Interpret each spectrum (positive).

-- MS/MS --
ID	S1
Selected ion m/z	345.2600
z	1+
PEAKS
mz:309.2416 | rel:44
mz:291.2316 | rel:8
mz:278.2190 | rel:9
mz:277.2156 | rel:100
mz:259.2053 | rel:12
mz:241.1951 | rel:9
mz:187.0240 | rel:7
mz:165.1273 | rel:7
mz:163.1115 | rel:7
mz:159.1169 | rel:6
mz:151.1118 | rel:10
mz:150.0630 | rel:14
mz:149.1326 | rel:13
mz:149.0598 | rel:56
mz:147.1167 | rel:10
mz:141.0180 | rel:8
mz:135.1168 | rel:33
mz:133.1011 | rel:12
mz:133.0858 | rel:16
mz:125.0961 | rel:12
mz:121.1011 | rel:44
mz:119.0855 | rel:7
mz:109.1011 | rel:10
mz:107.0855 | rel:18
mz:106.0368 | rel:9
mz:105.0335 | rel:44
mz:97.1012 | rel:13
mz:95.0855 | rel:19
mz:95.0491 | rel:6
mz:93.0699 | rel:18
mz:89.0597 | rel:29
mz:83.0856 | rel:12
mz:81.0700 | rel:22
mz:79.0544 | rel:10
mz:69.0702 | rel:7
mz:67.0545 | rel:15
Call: Fragments with one fitting formula: 159.1169 C12H15+, 149.1326 C11H17+, 147.1167 C11H15+, 135.1168 C10H15+, 133.1011 C10H13+, 121.1011 C9H13+, 119.0855 C9H11+, 109.1011 C8H13+, 107.0855 C8H11+, 97.1012 C7H13+, 95.0855 C7H11+, 93.0699 C7H9+, 89.0597 C4H9O2+, 83.0856 C6H11+, 81.0700 C6H9+, 79.0544 C6H7+, 69.0702 C5H9+, 67.0545 C5H7+. Possible markers: 89.0597 (polyethylene glycol unit). Eluted at 242 s.

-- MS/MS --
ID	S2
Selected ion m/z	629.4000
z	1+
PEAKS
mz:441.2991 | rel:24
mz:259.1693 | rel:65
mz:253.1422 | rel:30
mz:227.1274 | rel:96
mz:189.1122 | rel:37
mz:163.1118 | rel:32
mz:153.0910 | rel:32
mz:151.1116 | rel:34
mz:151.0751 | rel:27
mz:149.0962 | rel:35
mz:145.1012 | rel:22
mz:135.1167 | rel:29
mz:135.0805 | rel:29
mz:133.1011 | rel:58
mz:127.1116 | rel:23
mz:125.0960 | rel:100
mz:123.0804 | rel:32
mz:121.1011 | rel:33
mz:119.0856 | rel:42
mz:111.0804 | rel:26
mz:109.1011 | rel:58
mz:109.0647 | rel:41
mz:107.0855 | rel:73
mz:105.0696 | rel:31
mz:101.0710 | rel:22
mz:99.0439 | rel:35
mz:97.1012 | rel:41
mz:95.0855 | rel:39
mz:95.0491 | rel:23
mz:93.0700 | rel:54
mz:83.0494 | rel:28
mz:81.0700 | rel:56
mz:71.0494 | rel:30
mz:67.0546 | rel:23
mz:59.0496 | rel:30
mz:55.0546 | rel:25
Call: Fragments with one fitting formula: 145.1012 C11H13+, 135.1167 C10H15+, 133.1011 C10H13+, 121.1011 C9H13+, 119.0856 C9H11+, 109.1011 C8H13+, 107.0855 C8H11+, 105.0696 C8H9+, 101.0710 C4H9N2O+, 97.1012 C7H13+, 95.0855 C7H11+, 93.0700 C7H9+, 83.0494 C5H7O+, 81.0700 C6H9+, 71.0494 C4H7O+, 67.0546 C5H7+, 59.0496 C3H7O+, 55.0546 C4H7+. Eluted at 242 s.

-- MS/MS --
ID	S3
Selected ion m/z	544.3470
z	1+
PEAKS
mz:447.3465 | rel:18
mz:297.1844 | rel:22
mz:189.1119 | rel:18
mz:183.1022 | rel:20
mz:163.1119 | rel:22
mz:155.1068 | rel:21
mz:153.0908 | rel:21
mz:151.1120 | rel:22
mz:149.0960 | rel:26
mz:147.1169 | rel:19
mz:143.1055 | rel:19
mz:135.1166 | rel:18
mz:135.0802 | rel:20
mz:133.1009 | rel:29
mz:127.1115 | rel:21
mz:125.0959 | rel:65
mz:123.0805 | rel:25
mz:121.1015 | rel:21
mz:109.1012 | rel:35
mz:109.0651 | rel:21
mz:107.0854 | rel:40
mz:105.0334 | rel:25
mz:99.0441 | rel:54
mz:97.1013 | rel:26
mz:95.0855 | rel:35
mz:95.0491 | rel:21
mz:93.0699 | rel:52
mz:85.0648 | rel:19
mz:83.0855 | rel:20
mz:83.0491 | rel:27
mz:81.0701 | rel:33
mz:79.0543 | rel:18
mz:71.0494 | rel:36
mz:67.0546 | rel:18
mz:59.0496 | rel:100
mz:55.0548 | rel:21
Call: C28H50NO9+; most likely C28H46O9 as [M+NH4]+. No structure assigned. Eluted at 243 s.
Fragment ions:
297.1844: C20H25O2+
189.1119: C9H17O4+
183.1022: C10H15O3+
163.1119: C11H15O+
155.1068: C9H15O2+
153.0908: C9H13O2+
151.1120: C10H15O+
149.0960: C10H13O+
147.1169: C11H15+
135.1166: C10H15+
135.0802: C9H11O+
133.1009: C10H13+
127.1115: C8H15O+
125.0959: C8H13O+
123.0805: C8H11O+
121.1015: C9H13+
109.1012: C8H13+
109.0651: C7H9O+
107.0854: C8H11+
105.0334: C7H5O+
99.0441: C5H7O2+
97.1013: C7H13+
95.0855: C7H11+
95.0491: C6H7O+
93.0699: C7H9+
85.0648: C5H9O+
83.0855: C6H11+
83.0491: C5H7O+
81.0701: C6H9+
79.0543: C6H7+
71.0494: C4H7O+
67.0546: C5H7+
59.0496: C3H7O+
55.0548: C4H7+

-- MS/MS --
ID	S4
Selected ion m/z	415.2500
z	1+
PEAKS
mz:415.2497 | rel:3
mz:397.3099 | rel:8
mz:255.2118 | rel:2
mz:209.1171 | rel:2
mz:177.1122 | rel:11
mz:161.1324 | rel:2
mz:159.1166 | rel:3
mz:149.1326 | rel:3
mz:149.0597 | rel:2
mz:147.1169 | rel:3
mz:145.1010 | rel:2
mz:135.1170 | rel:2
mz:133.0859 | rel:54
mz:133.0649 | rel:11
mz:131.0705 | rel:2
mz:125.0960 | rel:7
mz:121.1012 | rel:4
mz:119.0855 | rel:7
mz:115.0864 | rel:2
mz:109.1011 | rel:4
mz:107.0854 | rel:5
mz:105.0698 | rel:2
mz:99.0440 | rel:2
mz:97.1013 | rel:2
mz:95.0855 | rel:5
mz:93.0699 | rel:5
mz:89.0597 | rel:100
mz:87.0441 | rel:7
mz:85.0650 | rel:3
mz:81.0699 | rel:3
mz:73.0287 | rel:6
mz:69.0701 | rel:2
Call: Fragments with one fitting formula: 119.0855 C9H11+, 95.0855 C7H11+, 93.0699 C7H9+, 89.0597 C4H9O2+, 87.0441 C4H7O2+, 73.0287 C3H5O2+. Possible markers: 89.0597 (polyethylene glycol unit). Candidate ion formulas, none certain: C25H35O5+ 0.14. Eluted at 245 s.

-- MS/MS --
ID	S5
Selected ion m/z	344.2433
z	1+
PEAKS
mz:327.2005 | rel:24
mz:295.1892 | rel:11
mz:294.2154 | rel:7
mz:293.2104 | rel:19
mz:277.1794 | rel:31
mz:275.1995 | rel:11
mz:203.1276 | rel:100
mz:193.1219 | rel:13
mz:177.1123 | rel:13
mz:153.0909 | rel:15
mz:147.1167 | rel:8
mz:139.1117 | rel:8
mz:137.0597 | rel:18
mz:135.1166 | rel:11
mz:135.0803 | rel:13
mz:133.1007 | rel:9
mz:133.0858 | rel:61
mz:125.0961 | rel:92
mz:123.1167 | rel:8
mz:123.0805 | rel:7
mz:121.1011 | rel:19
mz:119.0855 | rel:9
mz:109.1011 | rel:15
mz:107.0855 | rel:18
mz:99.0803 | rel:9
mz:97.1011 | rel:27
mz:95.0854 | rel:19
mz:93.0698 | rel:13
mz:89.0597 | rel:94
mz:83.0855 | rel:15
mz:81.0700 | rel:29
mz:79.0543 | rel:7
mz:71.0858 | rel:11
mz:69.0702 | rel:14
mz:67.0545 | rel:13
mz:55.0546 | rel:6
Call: Best ion formula, uncertain: C18H34NO5+. A better scan would help confirm this. Eluted at 249 s.
Fragment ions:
295.1892: C17H27O4+ (loss of CH7NO)
277.1794: C17H25O3+ (loss of CH9NO2)
203.1276: C10H19O4+
153.0909: C9H13O2+
147.1167: C11H15+
139.1117: C9H15O+
137.0597: C8H9O2+
135.1166: C10H15+
135.0803: C9H11O+
133.1007: C10H13+
125.0961: C8H13O+
123.1167: C9H15+
123.0805: C8H11O+
121.1011: C9H13+
119.0855: C9H11+
109.1011: C8H13+
107.0855: C8H11+
99.0803: C6H11O+
97.1011: C7H13+
95.0854: C7H11+
93.0698: C7H9+
83.0855: C6H11+
81.0700: C6H9+
79.0543: C6H7+
71.0858: C5H11+
69.0702: C5H9+
67.0545: C5H7+
55.0546: C4H7+

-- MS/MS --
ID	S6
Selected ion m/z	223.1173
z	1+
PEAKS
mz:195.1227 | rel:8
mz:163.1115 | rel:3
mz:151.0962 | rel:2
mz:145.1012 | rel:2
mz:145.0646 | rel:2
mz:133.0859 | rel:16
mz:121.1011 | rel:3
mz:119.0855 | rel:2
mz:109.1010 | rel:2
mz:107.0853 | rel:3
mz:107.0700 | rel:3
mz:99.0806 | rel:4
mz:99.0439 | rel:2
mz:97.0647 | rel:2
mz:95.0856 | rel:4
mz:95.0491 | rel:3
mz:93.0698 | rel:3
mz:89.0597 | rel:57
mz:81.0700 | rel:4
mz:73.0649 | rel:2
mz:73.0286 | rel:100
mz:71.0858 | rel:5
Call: [M+H]+ of C9H18O6; a weak lead is 2-[2-[2-(2-hydroxyethoxy)ethoxy]ethoxy]ethyl formate, O=COCCOCCOCCOCCO or something close to it. Class: Carboxylic acids and derivatives. Eluted at 242 s.
Candidates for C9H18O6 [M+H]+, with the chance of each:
2-[2-[2-(2-hydroxyethoxy)ethoxy]ethoxy]ethyl formate, O=COCCOCCOCCOCCO: 0.43
something else: 0.57
Fragment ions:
195.1227: C8H19O5+ (loss of CO)
133.0859: C6H13O3+ (loss of C3H6O3)
99.0806: C6H11O+
89.0597: C4H9O2+
73.0286: C3H5O2+
71.0858: C5H11+

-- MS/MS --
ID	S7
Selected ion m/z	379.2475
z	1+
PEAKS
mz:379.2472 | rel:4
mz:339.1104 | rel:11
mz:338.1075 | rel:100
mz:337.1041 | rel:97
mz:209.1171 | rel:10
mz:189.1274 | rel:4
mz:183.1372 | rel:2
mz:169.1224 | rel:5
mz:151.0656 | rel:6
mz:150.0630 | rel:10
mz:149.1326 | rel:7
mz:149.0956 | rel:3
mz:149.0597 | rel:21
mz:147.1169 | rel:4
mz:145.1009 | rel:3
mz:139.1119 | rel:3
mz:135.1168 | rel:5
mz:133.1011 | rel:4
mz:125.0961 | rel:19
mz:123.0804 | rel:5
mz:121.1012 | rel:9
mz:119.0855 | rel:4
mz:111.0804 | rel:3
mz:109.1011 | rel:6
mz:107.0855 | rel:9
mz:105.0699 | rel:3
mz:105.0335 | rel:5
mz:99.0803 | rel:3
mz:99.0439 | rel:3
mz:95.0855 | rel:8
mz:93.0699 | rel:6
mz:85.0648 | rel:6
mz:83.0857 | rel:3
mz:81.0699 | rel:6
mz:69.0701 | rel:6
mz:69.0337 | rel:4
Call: The ion is C22H35O5+. A better scan would help confirm this. Some main peaks are unassigned, so the spectrum may be mixed. Eluted at 243 s.

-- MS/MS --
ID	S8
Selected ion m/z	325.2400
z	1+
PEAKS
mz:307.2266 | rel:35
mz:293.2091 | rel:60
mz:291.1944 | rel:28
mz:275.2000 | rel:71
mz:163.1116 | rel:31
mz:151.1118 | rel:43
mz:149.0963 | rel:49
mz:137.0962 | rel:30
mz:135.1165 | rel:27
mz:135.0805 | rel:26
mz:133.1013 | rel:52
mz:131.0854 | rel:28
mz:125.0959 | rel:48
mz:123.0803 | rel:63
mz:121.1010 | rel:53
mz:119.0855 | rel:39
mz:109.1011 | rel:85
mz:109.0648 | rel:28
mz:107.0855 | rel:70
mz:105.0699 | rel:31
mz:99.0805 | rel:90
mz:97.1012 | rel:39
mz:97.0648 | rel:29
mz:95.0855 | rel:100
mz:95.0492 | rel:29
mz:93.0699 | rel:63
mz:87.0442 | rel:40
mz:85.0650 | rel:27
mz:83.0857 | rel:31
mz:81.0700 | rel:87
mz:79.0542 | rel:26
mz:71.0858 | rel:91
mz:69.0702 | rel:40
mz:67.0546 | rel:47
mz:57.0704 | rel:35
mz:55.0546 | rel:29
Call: Fragments with one fitting formula: 135.1165 C10H15+, 133.1013 C10H13+, 121.1010 C9H13+, 119.0855 C9H11+, 109.1011 C8H13+, 107.0855 C8H11+, 105.0699 C8H9+, 97.1012 C7H13+, 95.0855 C7H11+, 93.0699 C7H9+, 87.0442 C4H7O2+, 85.0650 C5H9O+, 83.0857 C6H11+, 81.0700 C6H9+, 79.0542 C6H7+, 71.0858 C5H11+, 69.0702 C5H9+, 67.0546 C5H7+, 57.0704 C4H9+, 55.0546 C4H7+. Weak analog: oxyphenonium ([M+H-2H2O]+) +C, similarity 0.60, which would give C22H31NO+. Eluted at 247 s.

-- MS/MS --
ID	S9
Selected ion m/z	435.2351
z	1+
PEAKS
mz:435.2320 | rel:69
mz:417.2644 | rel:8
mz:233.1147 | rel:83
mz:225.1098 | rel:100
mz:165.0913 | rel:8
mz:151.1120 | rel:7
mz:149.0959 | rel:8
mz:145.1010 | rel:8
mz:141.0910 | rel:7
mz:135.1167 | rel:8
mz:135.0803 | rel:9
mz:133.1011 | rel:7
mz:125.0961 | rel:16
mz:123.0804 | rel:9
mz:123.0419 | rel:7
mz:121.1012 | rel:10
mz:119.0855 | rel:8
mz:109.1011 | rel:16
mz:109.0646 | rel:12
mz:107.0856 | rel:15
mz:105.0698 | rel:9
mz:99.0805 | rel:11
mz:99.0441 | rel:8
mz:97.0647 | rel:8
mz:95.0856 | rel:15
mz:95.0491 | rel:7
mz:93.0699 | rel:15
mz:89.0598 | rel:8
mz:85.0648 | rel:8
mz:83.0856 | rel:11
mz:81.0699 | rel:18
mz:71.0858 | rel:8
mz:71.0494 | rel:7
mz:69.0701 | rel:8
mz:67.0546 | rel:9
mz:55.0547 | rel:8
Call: Fragments with one fitting formula: 151.1120 C10H15O+, 145.1010 C11H13+, 135.1167 C10H15+, 133.1011 C10H13+, 121.1012 C9H13+, 119.0855 C9H11+, 109.1011 C8H13+, 107.0856 C8H11+, 105.0698 C8H9+, 95.0856 C7H11+, 93.0699 C7H9+, 89.0598 C4H9O2+, 83.0856 C6H11+, 81.0699 C6H9+, 71.0858 C5H11+, 71.0494 C4H7O+, 69.0701 C5H9+, 67.0546 C5H7+, 55.0547 C4H7+. Candidate ion formulas, none certain: C22H36NaO7+ 0.15. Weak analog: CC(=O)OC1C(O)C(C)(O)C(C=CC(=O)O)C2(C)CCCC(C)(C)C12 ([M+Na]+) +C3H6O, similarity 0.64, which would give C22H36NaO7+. Eluted at 238 s.

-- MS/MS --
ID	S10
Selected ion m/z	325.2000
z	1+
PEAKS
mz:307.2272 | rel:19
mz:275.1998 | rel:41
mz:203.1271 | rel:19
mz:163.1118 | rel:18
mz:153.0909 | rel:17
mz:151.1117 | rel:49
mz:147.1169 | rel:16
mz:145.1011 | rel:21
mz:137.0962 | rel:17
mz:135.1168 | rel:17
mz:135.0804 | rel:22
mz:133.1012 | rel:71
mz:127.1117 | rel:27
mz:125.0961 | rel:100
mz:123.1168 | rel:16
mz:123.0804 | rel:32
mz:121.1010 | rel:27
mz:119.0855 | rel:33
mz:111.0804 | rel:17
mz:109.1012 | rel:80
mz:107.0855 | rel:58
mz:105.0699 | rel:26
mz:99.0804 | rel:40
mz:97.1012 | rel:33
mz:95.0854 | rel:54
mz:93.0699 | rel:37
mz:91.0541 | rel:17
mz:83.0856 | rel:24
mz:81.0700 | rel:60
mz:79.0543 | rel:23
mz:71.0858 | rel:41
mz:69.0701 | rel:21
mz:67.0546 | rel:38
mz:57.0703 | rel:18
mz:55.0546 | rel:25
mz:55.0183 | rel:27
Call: Best ion formula, uncertain: C18H29O5+. Eluted at 241 s.
Fragment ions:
203.1271: C10H19O4+
163.1118: C11H15O+
153.0909: C9H13O2+
151.1117: C10H15O+
147.1169: C11H15+
145.1011: C11H13+
137.0962: C9H13O+
135.1168: C10H15+
135.0804: C9H11O+
133.1012: C10H13+
127.1117: C8H15O+
125.0961: C8H13O+
123.1168: C9H15+
123.0804: C8H11O+
121.1010: C9H13+
119.0855: C9H11+
111.0804: C7H11O+
109.1012: C8H13+
107.0855: C8H11+
105.0699: C8H9+
99.0804: C6H11O+
97.1012: C7H13+
95.0854: C7H11+
93.0699: C7H9+
91.0541: C7H7+
83.0856: C6H11+
81.0700: C6H9+
79.0543: C6H7+
71.0858: C5H11+
69.0701: C5H9+
67.0546: C5H7+
57.0703: C4H9+
55.0546: C4H7+
55.0183: C3H3O+

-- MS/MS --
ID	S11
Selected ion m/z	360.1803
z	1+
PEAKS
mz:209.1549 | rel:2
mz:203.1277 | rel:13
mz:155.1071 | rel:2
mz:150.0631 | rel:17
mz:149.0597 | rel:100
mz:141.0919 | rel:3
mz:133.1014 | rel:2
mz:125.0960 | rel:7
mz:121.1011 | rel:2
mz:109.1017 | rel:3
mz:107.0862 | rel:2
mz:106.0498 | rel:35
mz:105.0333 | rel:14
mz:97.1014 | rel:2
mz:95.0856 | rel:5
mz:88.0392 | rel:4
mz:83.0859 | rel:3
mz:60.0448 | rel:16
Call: Best ion formula, uncertain: C20H26NO5+. Eluted at 244 s.
Fragment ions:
203.1277: C10H19O4+
149.0597: C9H9O2+
125.0960: C8H13O+
106.0498: C3H8NO3+
105.0333: C7H5O+
95.0856: C7H11+
88.0392: C3H6NO2+
60.0448: C2H6NO+

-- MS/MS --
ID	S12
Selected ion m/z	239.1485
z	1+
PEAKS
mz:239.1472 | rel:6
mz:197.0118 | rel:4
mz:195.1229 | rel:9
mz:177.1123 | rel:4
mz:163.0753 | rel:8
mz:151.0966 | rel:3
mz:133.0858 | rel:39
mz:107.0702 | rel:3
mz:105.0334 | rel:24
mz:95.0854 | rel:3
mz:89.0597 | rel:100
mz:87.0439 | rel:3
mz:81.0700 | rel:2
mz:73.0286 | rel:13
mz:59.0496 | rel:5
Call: [M+H]+ of C10H22O6; best candidate, uncertain: pentaethylene glycol, OCCOCCOCCOCCOCCO. Class: Organooxygen compounds. Eluted at 246 s.
Candidates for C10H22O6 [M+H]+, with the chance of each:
pentaethylene glycol, OCCOCCOCCOCCOCCO: 0.65
something else: 0.35
Fragment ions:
239.1472: C10H23O6+ (precursor)
195.1229: C8H19O5+ (loss of C2H4O)
133.0858: C6H13O3+
105.0334: C7H5O+
89.0597: C4H9O2+
73.0286: C3H5O2+
59.0496: C3H7O+

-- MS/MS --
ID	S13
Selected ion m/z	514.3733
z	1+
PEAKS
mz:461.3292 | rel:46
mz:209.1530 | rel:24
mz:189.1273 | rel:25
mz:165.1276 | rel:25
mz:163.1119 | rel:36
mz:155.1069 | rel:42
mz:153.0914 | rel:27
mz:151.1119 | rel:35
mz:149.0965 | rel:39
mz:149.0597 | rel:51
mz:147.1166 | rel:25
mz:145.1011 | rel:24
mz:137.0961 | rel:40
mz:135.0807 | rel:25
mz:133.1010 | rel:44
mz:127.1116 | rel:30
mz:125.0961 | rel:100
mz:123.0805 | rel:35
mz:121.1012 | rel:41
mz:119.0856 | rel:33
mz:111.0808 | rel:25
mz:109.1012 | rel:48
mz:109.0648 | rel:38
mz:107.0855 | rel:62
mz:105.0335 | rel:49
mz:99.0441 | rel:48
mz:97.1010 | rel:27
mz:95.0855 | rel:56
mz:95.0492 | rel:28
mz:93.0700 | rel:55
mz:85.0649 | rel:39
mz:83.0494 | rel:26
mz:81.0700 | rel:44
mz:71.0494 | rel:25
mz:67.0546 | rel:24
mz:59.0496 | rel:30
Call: Candidate ion formulas, none certain: C28H52NO7+ 0.64. Under C28H52NO7+: fragment formulas: 209.1530 C13H21O2+, 189.1273 C13H17O+, 165.1276 C11H17O+, 163.1119 C11H15O+, 155.1069 C9H15O2+, 153.0914 C9H13O2+, 151.1119 C10H15O+, 149.0965 C10H13O+, 149.0597 C9H9O2+, 147.1166 C11H15+, 145.1011 C11H13+, 137.0961 C9H13O+, 135.0807 C9H11O+, 133.1010 C10H13+, 127.1116 C8H15O+, 125.0961 C8H13O+, 123.0805 C8H11O+, 121.1012 C9H13+, 119.0856 C9H11+, 111.0808 C7H11O+, 109.1012 C8H13+, 109.0648 C7H9O+, 107.0855 C8H11+, 105.0335 C7H5O+, 99.0441 C5H7O2+, 97.1010 C7H13+, 95.0855 C7H11+, 95.0492 C6H7O+, 93.0700 C7H9+, 85.0649 C5H9O+, 83.0494 C5H7O+, 81.0700 C6H9+, 71.0494 C4H7O+, 67.0546 C5H7+, 59.0496 C3H7O+. Eluted at 243 s.

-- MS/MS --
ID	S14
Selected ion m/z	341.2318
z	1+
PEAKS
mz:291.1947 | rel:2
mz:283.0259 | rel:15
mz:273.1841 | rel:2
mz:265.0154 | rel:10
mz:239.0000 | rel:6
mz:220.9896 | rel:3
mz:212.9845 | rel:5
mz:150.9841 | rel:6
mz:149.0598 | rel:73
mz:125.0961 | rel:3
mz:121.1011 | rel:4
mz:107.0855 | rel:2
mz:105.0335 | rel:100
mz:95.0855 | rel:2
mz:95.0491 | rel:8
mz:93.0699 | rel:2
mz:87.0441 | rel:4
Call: Best ion formula, uncertain: C19H33O5+. A better scan would help confirm this. Eluted at 242 s.
Fragment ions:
149.0598: C9H9O2+
105.0335: C7H5O+
95.0491: C6H7O+

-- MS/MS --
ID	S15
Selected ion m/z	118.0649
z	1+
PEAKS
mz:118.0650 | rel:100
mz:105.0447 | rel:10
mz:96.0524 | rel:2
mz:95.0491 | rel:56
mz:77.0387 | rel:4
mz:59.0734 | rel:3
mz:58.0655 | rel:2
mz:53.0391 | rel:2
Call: Best ion formula, uncertain: C8H8N+. Eluted at 242 s.

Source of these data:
Source given for the study: environmental samples
Acquired on: Q Exactive
Preparation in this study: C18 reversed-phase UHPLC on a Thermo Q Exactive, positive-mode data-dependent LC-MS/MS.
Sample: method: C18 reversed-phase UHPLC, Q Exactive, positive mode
Project: EMP 500 Metabolomics
